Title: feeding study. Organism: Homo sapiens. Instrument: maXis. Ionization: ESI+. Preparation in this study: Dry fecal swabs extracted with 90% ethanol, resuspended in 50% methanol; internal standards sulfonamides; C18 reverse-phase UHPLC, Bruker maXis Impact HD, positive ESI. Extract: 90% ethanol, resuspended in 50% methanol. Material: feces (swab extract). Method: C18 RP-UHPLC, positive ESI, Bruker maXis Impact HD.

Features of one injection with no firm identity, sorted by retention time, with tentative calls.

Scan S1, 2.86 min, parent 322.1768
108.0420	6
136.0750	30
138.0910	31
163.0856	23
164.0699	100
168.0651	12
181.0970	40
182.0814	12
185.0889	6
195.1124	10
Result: Ion formula probably C16H24N3O4+.
Peak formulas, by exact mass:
- m/z 195.1124 C10H15N2O2+ loss of C6H9NO2
- m/z 182.0814 C9H12NO3+ loss of C7H12N2O
- m/z 181.0970 C9H13N2O2+ loss of C7H11NO2
- m/z 168.0651 C8H10NO3+ loss of C8H14N2O
- m/z 164.0699 C9H10NO2+ loss of C7H14N2O2
- m/z 163.0856 C9H11N2O+ loss of C7H13NO3
- m/z 138.0910 C8H12NO+ loss of C8H12N2O3
- m/z 136.0750 C8H10NO+ loss of C8H14N2O3

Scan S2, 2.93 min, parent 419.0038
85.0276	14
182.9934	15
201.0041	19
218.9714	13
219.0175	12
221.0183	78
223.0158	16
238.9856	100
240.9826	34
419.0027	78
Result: Likely Sucralose, OCC1OC(OC2(CCl)OC(CCl)C(O)C2O)C(O)C(O)C1Cl or a close isomer (C12H19Cl3O8, [M+Na]+). Class: Organooxygen compounds.
Ranked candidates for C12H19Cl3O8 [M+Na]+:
- Sucralose, OCC1OC(OC2(CCl)OC(CCl)C(O)C2O)C(O)C(O)C1Cl, p=30%
- OC1C(CCl)OC(OC2(CCl)OC(CCl)C(O)C2O)C(O)C1O, p=18%
- OCC1OC(CCl)(OC2OC(CCl)C(Cl)C(O)C2O)C(O)C1O, p=12%
- OCC1(OC2OC(CCl)C(Cl)C(O)C2O)OC(CCl)C(O)C1O, p=11%
- CC1(OC2OC(CO)C(Cl)C(O)C2O)OC(C(Cl)Cl)C(O)C1O, p=8%
- not listed, p=21%
Peak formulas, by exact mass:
- m/z 419.0027 precursor
- m/z 240.9826 C11H7Cl2O2+ loss of CH12ClNaO6
- m/z 223.0158 C11H8ClO3+ loss of CH11Cl2NaO5

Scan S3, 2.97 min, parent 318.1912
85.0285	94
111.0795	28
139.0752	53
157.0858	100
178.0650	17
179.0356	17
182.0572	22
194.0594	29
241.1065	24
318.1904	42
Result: Tentatively the lipid CAR 8:1;O2 (C15H27NO6, [M+H]+).
Peak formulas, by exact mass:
- m/z 318.1904 precursor
- m/z 241.1065 C12H17O5+ loss of C3H11NO
- m/z 157.0858 C8H13O3+ loss of C7H15NO3
- m/z 139.0752 C8H11O2+ loss of C7H17NO4
- m/z 111.0795 C7H11O+
- m/z 85.0285 C4H5O2+

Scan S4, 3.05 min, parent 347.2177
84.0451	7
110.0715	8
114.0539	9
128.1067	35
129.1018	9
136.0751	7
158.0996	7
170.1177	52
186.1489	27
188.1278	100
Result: C16H31N2O6+; most likely C16H30N2O6 as [M+H]+. No structure assigned. Class: Carboxylic acids and derivatives.
Peak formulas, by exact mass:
- m/z 188.1278 C9H18NO3+ loss of C7H13NO3
- m/z 186.1489 C10H20NO2+ loss of C6H11NO4
- m/z 170.1177 C9H16NO2+ loss of C7H15NO4
- m/z 136.0751 C8H10NO+
- m/z 129.1018 C6H13N2O+
- m/z 128.1067 C7H14NO+
- m/z 114.0539 C5H8NO2+
- m/z 84.0451 C4H6NO+

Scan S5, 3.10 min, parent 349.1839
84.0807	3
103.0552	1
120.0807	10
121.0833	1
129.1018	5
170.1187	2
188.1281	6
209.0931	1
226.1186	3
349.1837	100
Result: Ion formula probably C18H23F2N4O+. A better scan would help confirm this.
Ranked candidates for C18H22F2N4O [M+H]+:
- Cc1ccc(C2CC(C(F)F)n3ncc(C(=O)NC(C)C)c3N2)cc1, p=36%
- not listed, p=64%
Peak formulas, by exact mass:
- m/z 129.1018 C6H13N2O+
- m/z 84.0807 C5H10N+

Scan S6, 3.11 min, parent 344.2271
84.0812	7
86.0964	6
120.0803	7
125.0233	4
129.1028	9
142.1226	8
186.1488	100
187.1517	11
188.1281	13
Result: Ion formula probably C14H34NO8+. A better scan would help confirm this.
Peak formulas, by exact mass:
- m/z 188.1281 C9H18NO3+ loss of C5H16O5
- m/z 186.1488 C10H20NO2+ loss of C4H14O6
- m/z 125.0233 C6H5O3+

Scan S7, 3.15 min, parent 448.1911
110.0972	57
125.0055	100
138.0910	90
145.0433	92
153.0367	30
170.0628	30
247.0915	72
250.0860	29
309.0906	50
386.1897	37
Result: Ion formula probably C22H30N3O5S+.
Peak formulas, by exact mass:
- m/z 386.1897 C21H28N3O2S+ loss of CH2O3
- m/z 247.0915 C13H15N2OS+
- m/z 170.0628 C8H12NOS+
- m/z 153.0367 C8H9OS+
- m/z 145.0433 C5H9N2OS+
- m/z 138.0910 C8H12NO+
- m/z 125.0055 C6H5OS+
- m/z 110.0972 C7H12N+

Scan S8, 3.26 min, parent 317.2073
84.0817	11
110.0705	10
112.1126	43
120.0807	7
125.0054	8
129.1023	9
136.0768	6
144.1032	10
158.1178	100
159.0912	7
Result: Ion formula probably C15H29N2O5+. Class: Carboxylic acids and derivatives.
Peak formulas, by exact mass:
- m/z 159.0912 C10H11N2+ loss of C5H18O5
- m/z 158.1178 C8H16NO2+ loss of C7H13NO3
- m/z 144.1032 C7H14NO2+ loss of C8H15NO3
- m/z 136.0768 C8H10NO+ loss of C7H19NO4
- m/z 129.1023 C6H13N2O+ loss of C9H16O4
- m/z 120.0807 C8H10N+ loss of C7H19NO5
- m/z 112.1126 C7H14N+
- m/z 84.0817 C5H10N+

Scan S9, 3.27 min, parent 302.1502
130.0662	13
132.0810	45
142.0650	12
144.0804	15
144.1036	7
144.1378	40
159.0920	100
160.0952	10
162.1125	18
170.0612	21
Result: Likely trp-pro, NC(Cc1c[nH]c2ccccc12)C(=O)N1CCCC1C(=O)O or a close isomer (C16H19N3O3, [M+H]+). Class: Carboxylic acids and derivatives.
Ranked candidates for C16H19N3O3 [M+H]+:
- trp-pro, NC(Cc1c[nH]c2ccccc12)C(=O)N1CCCC1C(=O)O, p=80%
- not listed, p=20%
Peak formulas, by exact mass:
- m/z 170.0612 C11H8NO+ loss of C5H12N2O2
- m/z 159.0920 C10H11N2+ loss of C6H9NO3
- m/z 144.0804 C10H10N+ loss of C6H10N2O3
- m/z 142.0650 C10H8N+ loss of C6H12N2O3
- m/z 132.0810 C9H10N+ loss of C7H10N2O3
- m/z 130.0662 C9H8N+ loss of C7H12N2O3

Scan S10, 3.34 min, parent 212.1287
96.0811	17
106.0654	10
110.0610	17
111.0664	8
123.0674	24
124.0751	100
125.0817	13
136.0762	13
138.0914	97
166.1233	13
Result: C11H18NO3+; most likely C11H17NO3 as [M+H]+. No structure assigned.
Peak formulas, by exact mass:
- m/z 166.1233 C10H16NO+ loss of CH2O2
- m/z 138.0914 C8H12NO+ loss of C3H6O2
- m/z 136.0762 C8H10NO+ loss of C3H8O2
- m/z 124.0751 C7H10NO+ loss of C4H8O2
- m/z 110.0610 C6H8NO+ loss of C5H10O2
- m/z 106.0654 C7H8N+ loss of C4H10O3
- m/z 96.0811 C6H10N+ loss of C5H8O3

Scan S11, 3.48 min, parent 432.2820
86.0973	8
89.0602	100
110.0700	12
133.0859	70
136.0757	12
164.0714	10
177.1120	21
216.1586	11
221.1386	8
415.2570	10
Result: Ion formula probably C18H42NO10+. Another ion of the same compound would help confirm this.
Peak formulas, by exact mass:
- m/z 415.2570 C18H39O10+ loss of NH3
- m/z 221.1386 C10H21O5+
- m/z 216.1586 C11H22NO3+
- m/z 177.1120 C8H17O4+
- m/z 164.0714 C9H10NO2+
- m/z 133.0859 C6H13O3+
- m/z 89.0602 C4H9O2+

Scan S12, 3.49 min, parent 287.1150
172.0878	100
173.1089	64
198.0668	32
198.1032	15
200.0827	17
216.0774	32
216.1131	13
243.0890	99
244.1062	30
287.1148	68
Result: [M+H]+ of C14H14N4O3, probably 10-(2-hydroxyethyl)-7,8-dimethylbenzo[g]pteridine-2,4-dione, Cc1cc2nc3c(=O)[nH]c(=O)nc-3n(CCO)c2cc1C. Class: Pteridines and derivatives.
Ranked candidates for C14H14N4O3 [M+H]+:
- 10-(2-hydroxyethyl)-7,8-dimethylbenzo[g]pteridine-2,4-dione, Cc1cc2nc3c(=O)[nH]c(=O)nc-3n(CCO)c2cc1C, p=77%
- not listed, p=23%
Peak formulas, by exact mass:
- m/z 287.1148 precursor
- m/z 244.1062 C13H14N3O2+ loss of HNCO
- m/z 243.0890 C12H11N4O2+ loss of C2H4O
- m/z 216.1131 C12H14N3O+ loss of C2HNO2
- m/z 216.0774 C11H10N3O2+ loss of C3H5NO
- m/z 198.1032 C12H12N3+ loss of C2H3NO3
- m/z 198.0668 C11H8N3O+ loss of C3H7NO2
- m/z 173.1089 C11H13N2+ loss of C3H2N2O3

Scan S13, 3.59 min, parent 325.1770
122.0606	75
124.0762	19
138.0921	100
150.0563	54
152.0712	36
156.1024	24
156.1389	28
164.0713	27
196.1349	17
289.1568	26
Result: Ion formula probably C16H25N2O5+. This spectrum alone may not be enough to confirm it.
Peak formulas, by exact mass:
- m/z 289.1568 C16H21N2O3+ loss of 2 H2O
- m/z 196.1349 C11H18NO2+ loss of C5H7NO3
- m/z 164.0713 C9H10NO2+ loss of C7H15NO3
- m/z 156.1389 C9H18NO+ loss of C7H7NO4
- m/z 156.1024 C8H14NO2+ loss of C8H11NO3
- m/z 152.0712 C8H10NO2+ loss of C8H15NO3
- m/z 150.0563 C8H8NO2+ loss of C8H17NO3
- m/z 138.0921 C8H12NO+ loss of C8H13NO4
- m/z 124.0762 C7H10NO+
- m/z 122.0606 C7H8NO+

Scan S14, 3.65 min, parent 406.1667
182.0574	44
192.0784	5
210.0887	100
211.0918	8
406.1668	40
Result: Ion formula probably C19H25ClN5O3+.

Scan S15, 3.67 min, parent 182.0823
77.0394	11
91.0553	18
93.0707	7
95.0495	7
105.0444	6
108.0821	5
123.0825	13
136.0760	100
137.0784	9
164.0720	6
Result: Ion formula probably C9H12NO3+. A better scan would help confirm this.
Peak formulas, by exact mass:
- m/z 164.0720 C9H10NO2+ loss of H2O
- m/z 136.0760 C8H10NO+ loss of CH2O2
- m/z 108.0821 C7H10N+ loss of C2H2O3
- m/z 95.0495 C6H7O+ loss of C3H5NO2
- m/z 93.0707 C7H9+ loss of C2H3NO3
- m/z 91.0553 C7H7+ loss of C2H5NO3
- m/z 77.0394 C6H5+ loss of C3H7NO3
